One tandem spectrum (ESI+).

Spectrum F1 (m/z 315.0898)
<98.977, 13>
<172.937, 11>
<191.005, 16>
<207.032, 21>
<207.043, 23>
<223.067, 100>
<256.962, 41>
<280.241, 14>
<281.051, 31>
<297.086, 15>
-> Likely siloxane background ion. A better scan would help confirm this. RT = 1.0 min

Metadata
Run type: pooled QC
Data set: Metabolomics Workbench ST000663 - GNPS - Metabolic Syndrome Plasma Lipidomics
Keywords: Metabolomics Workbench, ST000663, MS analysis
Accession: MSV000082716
